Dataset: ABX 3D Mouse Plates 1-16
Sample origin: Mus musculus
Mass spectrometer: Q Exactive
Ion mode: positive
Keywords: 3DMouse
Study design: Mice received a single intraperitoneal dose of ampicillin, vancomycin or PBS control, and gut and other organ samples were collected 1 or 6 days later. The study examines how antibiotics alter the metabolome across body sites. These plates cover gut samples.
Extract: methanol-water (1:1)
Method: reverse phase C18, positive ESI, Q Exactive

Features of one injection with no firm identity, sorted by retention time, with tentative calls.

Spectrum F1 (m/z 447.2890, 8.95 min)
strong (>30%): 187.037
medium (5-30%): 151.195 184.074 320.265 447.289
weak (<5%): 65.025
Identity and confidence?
Ion formula probably C28H40NaO3+. Another ion of the same compound would help confirm this.
Peak assignments: 187.037: C9H8NaO3+; 447.289: precursor

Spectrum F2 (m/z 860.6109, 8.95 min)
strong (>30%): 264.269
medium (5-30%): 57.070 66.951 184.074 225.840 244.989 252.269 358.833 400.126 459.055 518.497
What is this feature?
Tentatively the lipid Hex2Cer 34:2;O2 (C46H85NO13, [M+H]+). A better scan would help confirm this.
Peak assignments: 57.070: C4H9+; 252.269: C17H34N+; 264.269: C18H34N+; 400.126: C17H22NO10+

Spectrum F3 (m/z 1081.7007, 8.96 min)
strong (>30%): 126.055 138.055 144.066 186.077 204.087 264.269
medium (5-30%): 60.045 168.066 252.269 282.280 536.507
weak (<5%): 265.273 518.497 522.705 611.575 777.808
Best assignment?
C54H101N2O19+; most likely C54H100N2O19 as [M+H]+. No structure assigned. Class: Sphingolipids.
Peak assignments: 60.045: C2H6NO+; 126.055: C6H8NO2+; 138.055: C7H8NO2+; 144.066: C6H10NO3+; 168.066: C8H10NO3+; 186.077: C8H12NO4+; 204.087: C8H14NO5+; 252.269: C17H34N+; 264.269: C18H34N+; 282.280: C18H36NO+
Candidates for C54H100N2O19 [M+H]+, with the chance of each: CCCCCCCCCCCCCC=CC(O)C(COC1OC(CO)C(OC2OC(CO)C(OC3OC(CO)C(O)C(O)C3NC(C)=O)C(O)C2O)C(O)C1O)NC(=O)C(O)CCCCCCCCCCCCCC (in silico) 9%; GA2 t18:0/16:1, CCCCCCC=CCCCCCCCC(=O)NC(COC1OC(CO)C(OC2OC(CO)C(OC3OC(CO)C(O)C(O)C3NC(C)=O)C(O)C2O)C(O)C1O)C(O)C(O)CCCCCCCCCCCCCC 5%; other 86%

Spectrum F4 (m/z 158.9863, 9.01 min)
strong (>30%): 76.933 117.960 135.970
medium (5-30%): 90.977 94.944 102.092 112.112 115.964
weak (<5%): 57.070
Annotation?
Likely inorganic or metal-containing ion.

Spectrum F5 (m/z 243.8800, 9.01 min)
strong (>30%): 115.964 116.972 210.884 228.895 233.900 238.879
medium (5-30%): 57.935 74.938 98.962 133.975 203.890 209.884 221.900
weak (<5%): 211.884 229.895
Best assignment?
Likely inorganic or metal-containing ion.

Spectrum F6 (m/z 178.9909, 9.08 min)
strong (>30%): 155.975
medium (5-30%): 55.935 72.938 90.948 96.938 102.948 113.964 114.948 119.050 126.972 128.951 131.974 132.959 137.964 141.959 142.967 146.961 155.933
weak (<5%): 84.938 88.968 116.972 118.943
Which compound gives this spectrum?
Likely inorganic or metal-containing ion.

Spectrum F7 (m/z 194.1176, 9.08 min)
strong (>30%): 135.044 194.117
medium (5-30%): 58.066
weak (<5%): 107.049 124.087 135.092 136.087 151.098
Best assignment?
C11H16NO2+; most likely C11H15NO2 as [M+H]+. No structure assigned. A better scan would help confirm this.
Peak assignments: 58.066: C3H8N+; 135.044: C8H7O2+ loss of C3H9N; 194.117: precursor
Candidates for C11H15NO2 [M+H]+, with the chance of each: 1,3-Benzodioxolylbutanamine, CCC(N)Cc1ccc2c(c1)OCO2 16%; 3-[[ethyl(methyl)amino]methyl]benzoic acid, CCN(C)Cc1cccc(C(=O)O)c1 4%; CNC(C)Cc1cccc(C(=O)O)c1 (in silico) 3%; other 77%

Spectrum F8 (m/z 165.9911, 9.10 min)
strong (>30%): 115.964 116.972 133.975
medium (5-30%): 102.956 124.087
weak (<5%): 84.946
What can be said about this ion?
Likely inorganic or metal-containing ion.

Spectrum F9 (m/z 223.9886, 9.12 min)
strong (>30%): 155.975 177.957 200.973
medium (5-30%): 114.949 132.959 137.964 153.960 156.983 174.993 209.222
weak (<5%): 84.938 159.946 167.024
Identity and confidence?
Likely inorganic or metal-containing ion.

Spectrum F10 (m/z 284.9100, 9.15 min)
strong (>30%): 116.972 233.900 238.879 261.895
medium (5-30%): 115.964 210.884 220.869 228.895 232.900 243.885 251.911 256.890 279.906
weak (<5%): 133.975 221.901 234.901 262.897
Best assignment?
Likely inorganic or metal-containing ion.

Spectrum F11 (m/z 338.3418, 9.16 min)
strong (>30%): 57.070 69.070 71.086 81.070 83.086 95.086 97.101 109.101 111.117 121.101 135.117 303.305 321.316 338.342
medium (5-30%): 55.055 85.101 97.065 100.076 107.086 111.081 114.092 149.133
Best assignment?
C22H44NO+; most likely C22H43NO as [M+H]+. No structure assigned.
Peak assignments: 55.055: C4H7+; 57.070: C4H9+; 69.070: C5H9+; 71.086: C5H11+; 81.070: C6H9+; 83.086: C6H11+; 85.101: C6H13+; 95.086: C7H11+; 97.065: C6H9O+; 97.101: C7H13+; 100.076: C5H10NO+; 107.086: C8H11+; 109.101: C8H13+; 111.081: C7H11O+; 111.117: C8H15+; 114.092: C6H12NO+; 121.101: C9H13+; 135.117: C10H15+; 149.133: C11H17+; 303.305: C22H39+ loss of H2O + NH3; 321.316: C22H41O+ loss of NH3; 338.342: precursor

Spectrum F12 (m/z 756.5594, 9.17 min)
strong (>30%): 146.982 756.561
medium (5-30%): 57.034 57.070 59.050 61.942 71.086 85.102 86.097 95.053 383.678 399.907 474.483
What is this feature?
Composition C40H79NNaO10+; not identified further. Another ion of the same compound would help confirm this.

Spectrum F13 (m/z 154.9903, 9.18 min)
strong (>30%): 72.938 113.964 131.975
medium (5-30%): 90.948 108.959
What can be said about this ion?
Likely inorganic or metal-containing ion.

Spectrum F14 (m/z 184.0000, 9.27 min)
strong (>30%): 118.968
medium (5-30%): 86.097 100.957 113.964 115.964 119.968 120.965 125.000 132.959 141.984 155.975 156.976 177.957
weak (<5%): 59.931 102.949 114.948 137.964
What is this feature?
Likely inorganic or metal-containing ion.

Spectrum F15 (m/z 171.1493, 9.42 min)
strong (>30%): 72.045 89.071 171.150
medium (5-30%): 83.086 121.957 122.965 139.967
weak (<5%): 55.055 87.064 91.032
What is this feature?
C9H19N2O+; most likely C9H18N2O as [M+H]+. No structure assigned.
Peak assignments: 55.055: C4H7+; 72.045: C3H6NO+ loss of C6H13N; 83.086: C6H11+ loss of C3H8N2O; 89.071: C3H9N2O+ loss of C6H10; 171.150: precursor
Candidates for C9H18N2O [M+H]+, with the chance of each: 3-Cyclohexyl-1,1-dimethylurea, CN(C)C(=O)NC1CCCCC1 27%; other 73%

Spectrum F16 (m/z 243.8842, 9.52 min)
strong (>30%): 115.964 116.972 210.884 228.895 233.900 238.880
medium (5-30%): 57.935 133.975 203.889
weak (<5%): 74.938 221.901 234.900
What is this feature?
Likely inorganic or metal-containing ion.

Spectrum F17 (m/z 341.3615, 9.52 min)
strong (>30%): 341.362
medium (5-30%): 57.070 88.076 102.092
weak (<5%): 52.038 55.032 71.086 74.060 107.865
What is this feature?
Fragments with one fitting formula: 102.092 C5H12NO+, 88.076 C4H10NO+, 74.060 C3H8NO+, 71.086 C5H11+, 57.070 C4H9+.

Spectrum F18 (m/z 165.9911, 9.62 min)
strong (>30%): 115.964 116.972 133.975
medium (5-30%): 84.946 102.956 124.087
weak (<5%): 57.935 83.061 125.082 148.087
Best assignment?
Likely inorganic or metal-containing ion.

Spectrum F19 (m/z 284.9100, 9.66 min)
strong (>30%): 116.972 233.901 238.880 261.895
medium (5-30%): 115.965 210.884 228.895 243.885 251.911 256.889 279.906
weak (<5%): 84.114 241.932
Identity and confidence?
Likely inorganic or metal-containing ion.

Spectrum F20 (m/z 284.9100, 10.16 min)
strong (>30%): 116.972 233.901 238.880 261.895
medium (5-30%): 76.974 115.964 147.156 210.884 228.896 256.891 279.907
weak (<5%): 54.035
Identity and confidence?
Likely inorganic or metal-containing ion.

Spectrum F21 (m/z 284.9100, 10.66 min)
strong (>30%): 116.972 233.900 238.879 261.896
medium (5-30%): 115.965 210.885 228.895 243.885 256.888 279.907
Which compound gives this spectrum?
Likely inorganic or metal-containing ion.

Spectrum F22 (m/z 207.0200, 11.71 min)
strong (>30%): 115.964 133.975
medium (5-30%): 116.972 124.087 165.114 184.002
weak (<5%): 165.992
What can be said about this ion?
Unknown.
